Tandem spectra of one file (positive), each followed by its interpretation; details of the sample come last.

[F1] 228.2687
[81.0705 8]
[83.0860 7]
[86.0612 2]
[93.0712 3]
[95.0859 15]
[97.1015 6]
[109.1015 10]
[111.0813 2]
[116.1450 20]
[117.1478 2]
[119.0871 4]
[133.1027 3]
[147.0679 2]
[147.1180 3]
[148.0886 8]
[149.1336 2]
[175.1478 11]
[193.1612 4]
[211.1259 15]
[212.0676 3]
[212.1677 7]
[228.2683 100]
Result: Composition C15H34N+; not identified further. RT = 357 s

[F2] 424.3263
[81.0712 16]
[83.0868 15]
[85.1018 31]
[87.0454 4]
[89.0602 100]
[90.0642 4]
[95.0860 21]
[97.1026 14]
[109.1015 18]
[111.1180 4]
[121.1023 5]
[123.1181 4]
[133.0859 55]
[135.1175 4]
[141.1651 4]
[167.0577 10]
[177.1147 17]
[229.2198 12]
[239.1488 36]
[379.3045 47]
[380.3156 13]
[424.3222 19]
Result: Ion formula probably C21H46NO7+. (p = 0.58). RT = 359 s.
Chance of each structure for C21H42O7 [M+NH4]+: CCCCCCCCCCOCCOCCOCCOCCOCCOC=O (in silico) 0.13 | none of these 0.87
Peaks: 85.1018 C6H13+ | 89.0602 C4H9O2+ | 95.0860 C7H11+ | 109.1015 C8H13+ | 121.1023 C9H13+ | 123.1181 C9H15+ | 133.0859 C6H13O3+ | 135.1175 C10H15+ | 177.1147 C11H15NO+• | 239.1488 C10H23O6+ | 379.3045 C20H43O6+

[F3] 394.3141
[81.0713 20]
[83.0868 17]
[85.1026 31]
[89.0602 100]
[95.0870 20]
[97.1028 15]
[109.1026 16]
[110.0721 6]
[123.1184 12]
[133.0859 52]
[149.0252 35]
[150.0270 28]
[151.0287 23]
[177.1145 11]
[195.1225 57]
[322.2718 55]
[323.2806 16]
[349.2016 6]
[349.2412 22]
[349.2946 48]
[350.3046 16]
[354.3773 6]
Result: Precursor loses CH3NO to 349.2946. Small ions: 89.0602 C4H9O2+. RT = 359 s

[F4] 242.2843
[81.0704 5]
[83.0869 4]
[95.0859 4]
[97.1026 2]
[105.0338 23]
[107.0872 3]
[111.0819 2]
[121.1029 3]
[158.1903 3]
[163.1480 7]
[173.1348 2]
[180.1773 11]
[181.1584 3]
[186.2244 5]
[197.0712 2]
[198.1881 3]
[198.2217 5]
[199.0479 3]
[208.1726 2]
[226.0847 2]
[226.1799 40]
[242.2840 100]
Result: Ion formula probably C16H36N+. This spectrum alone may not be enough to confirm it. RT = 360 s

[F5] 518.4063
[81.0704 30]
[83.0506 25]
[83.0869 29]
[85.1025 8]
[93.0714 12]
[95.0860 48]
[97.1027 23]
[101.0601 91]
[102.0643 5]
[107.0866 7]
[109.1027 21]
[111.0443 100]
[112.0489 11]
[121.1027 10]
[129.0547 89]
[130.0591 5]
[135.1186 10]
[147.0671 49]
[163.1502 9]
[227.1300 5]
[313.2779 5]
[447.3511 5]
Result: Ion formula probably C28H56NO7+. RT = 360 s.
Peaks: 81.0704 C6H9+ | 95.0860 C7H11+ | 101.0601 C5H9O2+ | 107.0866 C8H11+ | 111.0443 C6H7O2+ | 129.0547 C6H9O3+

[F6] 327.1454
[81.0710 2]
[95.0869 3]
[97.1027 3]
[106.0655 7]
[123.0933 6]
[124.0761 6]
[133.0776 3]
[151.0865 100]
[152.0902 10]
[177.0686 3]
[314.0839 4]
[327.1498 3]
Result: Small ions: 124.0761 C7H10NO+, 106.0655 C7H8N+. Tentative formulas, best first: C17H19N4O3+ (52% of fragment height). RT = 361 s

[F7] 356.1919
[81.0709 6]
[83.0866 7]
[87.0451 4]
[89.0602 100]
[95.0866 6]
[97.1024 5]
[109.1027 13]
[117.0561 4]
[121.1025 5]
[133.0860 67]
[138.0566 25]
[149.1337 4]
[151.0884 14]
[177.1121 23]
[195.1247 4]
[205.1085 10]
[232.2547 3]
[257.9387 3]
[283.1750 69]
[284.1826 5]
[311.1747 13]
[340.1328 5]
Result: Small ions: 89.0602 C4H9O2+, 81.0709 C6H9+. Tentative formulas, best first: C14H30NO9+ (52% of fragment height). RT = 362 s

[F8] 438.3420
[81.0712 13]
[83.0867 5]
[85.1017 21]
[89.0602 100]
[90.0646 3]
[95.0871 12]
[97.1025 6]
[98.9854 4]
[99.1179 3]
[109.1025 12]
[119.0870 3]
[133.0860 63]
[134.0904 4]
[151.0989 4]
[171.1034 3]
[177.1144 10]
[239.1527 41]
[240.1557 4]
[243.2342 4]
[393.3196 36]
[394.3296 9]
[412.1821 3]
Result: Tentative formulas, best first: C22H48NO7+ (50% of fragment height). The first would be C22H44O7 as [M+NH4]+. Assuming C22H48NO7+: main product ions: 133.0860 C6H13O3+, 89.0602 C4H9O2+, 85.1017 C6H13+, 83.0867 C6H11+. RT = 362 s

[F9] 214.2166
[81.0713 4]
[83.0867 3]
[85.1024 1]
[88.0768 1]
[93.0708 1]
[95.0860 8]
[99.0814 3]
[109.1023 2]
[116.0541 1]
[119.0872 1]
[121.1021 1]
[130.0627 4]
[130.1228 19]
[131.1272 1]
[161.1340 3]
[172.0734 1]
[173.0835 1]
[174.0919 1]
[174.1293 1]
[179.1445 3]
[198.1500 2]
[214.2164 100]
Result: Ion C13H28NO+, likely [M+H]+ of C13H27NO; structure open. (p = 0.77). RT = 362 s.
Peaks: 83.0867 C6H11+ | 88.0768 C4H10NO+ | 93.0708 C7H9+ | 95.0860 C7H11+ | 99.0814 C6H11O+ | 109.1023 C8H13+ | 130.1228 C7H16NO+ | 214.2164 C13H28NO+ (precursor)

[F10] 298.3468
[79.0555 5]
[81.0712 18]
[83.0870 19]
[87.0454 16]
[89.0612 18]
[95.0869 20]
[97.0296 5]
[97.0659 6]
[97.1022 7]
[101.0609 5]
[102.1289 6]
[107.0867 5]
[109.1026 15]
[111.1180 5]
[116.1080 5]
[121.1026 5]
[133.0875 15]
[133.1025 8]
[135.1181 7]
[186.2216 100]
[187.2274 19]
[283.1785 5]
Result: Small ions: 97.1022 C7H13+. RT = 362 s

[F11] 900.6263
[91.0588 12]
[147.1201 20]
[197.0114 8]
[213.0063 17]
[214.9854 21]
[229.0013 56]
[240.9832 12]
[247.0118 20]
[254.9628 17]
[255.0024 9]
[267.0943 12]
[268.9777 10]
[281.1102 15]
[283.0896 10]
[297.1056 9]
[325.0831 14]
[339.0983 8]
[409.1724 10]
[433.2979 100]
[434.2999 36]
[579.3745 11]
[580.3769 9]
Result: Ion formula probably C43H91NNaO16+. This ion alone may not settle the call. (p = 0.53). RT = 363 s.
Peaks: 240.9832 C5H5O11+ | 254.9628 C5H3O12+ | 268.9777 C6H5O12+ | 409.1724 C17H29O11+ | 433.2979 C26H41O5+ | 579.3745 C27H56NaO11+

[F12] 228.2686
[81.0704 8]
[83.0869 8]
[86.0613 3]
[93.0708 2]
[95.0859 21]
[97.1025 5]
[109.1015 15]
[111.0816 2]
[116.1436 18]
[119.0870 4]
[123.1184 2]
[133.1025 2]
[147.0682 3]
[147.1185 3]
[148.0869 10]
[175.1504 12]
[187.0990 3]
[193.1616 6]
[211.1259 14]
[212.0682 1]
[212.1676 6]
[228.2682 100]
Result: Composition C15H34N+; not identified further. RT = 363 s

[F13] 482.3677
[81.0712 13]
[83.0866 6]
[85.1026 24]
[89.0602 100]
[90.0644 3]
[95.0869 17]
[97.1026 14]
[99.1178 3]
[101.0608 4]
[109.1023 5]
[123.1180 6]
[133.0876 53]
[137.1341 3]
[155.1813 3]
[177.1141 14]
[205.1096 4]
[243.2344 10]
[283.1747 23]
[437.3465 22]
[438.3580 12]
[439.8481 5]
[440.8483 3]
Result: Ion formula probably C24H52NO8+. This scan alone may not settle the call. RT = 363 s

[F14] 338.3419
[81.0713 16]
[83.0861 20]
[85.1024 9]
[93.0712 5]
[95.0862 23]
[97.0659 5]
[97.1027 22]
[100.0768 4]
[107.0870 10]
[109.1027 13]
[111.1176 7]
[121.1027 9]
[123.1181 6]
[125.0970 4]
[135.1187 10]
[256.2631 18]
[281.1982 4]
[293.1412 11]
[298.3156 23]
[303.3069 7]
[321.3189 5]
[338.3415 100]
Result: Ion C22H44NO+, likely [M+H]+ of C22H43NO; structure open. RT = 364 s

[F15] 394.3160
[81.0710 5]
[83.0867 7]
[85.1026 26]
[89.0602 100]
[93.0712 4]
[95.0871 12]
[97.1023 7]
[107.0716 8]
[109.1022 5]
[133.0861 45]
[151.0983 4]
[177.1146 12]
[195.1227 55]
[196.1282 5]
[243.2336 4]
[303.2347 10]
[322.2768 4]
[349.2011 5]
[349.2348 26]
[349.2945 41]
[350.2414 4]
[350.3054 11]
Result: Ion C20H44NO6+, likely [M+NH4]+ of C20H40O6; structure open. (p = 0.89). RT = 365 s.
Chance of each structure for C20H40O6 [M+NH4]+: CCCCCCCCCCCOCCOCCOCCOCCOC=O (in silico) 0.11 | CCCCCCCCC=COCCOCCOCCOCCOCCO (in silico) 0.03 | none of these 0.86
Peaks: 81.0710 C6H9+ | 83.0867 C6H11+ | 89.0602 C4H9O2+ | 97.1023 C7H13+ | 109.1022 C8H13+ | 133.0861 C6H13O3+ | 177.1146 C11H15NO+• | 195.1227 C8H19O5+ | 243.2336 C15H31O2+ | 349.2945 C19H41O5+

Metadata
Instrument: Q Exactive
Sample metadata: run type: blank
Title: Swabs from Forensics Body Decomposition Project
Tags: Corpse, Swab, Decomposition
